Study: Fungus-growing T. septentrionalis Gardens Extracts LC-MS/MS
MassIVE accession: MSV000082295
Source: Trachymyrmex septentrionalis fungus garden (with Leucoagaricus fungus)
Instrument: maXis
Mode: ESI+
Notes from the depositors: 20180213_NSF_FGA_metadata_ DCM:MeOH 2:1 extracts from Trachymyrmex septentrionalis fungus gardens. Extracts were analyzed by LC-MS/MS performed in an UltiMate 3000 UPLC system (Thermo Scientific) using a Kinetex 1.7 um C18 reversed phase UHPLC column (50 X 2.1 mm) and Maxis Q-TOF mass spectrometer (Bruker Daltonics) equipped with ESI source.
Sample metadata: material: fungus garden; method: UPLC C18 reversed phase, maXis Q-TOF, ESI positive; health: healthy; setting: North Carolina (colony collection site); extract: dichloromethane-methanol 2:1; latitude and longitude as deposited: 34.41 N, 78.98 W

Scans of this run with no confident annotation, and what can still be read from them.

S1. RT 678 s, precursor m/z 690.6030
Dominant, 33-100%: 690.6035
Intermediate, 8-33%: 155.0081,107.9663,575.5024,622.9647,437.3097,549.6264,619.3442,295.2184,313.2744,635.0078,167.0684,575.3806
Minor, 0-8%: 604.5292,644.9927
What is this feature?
Ion formula probably C43H80NO5+.

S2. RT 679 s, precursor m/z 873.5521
Dominant, 33-100%: 595.2570 [C34H35N4O6+],873.5529 [C54H73N4O6+ (precursor)],535.2380 [C32H31N4O4+]
Intermediate, 8-33%: 594.2440 [C34H34N4O6+•],536.2290 [C33H32N2O5+•],596.2584,503.2532 [C30H35N2O5+],620.4711,205.1211,869.6746
Minor, 0-8%: 633.7863,184.0754 [C12H10NO+],743.4429,596.3138,464.2092,133.9740,216.9224,740.5662
Which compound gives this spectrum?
Ion formula probably C54H73N4O6+. Class: Tetrapyrroles and derivatives. Estimated probability 0.60.
Structure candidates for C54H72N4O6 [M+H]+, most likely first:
  CCC1=C(C)c2cc3[nH]c(cc4nc(c5c6[nH]c(cc1n2)c(C)c6C(=O)C5C(=O)OC)C(CCC(=O)OCC=C(C)CCCC(C)CCCC(C)CCCC(C)C)C4C)c(C)c3C=O: 20%
  CCC1=C(C)C2=CC3=NC(=C(C)C3=CO)C=C3N=C(C4=c5[nH]c(c(C)c5C(=O)C4C(=O)OC)=CC1=N2)C(CCC(=O)OCC=C(C)CCCC(C)CCCC(C)CCCC(C)C)C3C: 5%
  CCC1=C(C)c2cc3nc(cc4[nH]c(c5c6[nH]c(cc1n2)c(C)c6C(O)=C5C(=O)OC)C(CCC(=O)OCC=C(C)CCCC(C)CCCC(C)CCCC(C)C)C4C)C(C)=C3C=O: 3%
  not listed: 72%

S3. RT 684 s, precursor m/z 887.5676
Dominant, 33-100%: 887.5640 [C55H75N4O6+ (precursor)],885.5496,609.2669 [C35H37N4O6+]
Intermediate, 8-33%: 610.2771 [C35H38N4O6+•],592.2806 [C36H38N3O5+],608.2535,591.2516 [C36H35N2O6+],547.2291,609.1966,593.2750 [C35H37N4O5+],487.3623,515.2350 [C34H31N2O3+],579.2842 [C36H39N2O5+],803.5468 [C51H71N4O4+ (C4H4O2 lost)]
Minor, 0-8%: 167.9799,227.9999,531.2733,344.1833
Identity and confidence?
Ion formula probably C55H75N4O6+. Class: Tetrapyrroles and derivatives. Estimated probability 0.58.
Structure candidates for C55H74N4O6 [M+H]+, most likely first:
  Bacteriochlorophyll B, CC=C1c2cc3[nH]c4c(c3C)C(=O)C(C(=O)OC)c4c3nc(cc4[nH]c(cc(n2)C1C)c(C(C)=O)c4C)C(C)C3CCC(=O)OCC=C(C)CCCC(C)CCCC(C)CCCC(C)C: 18%
  not listed: 82%
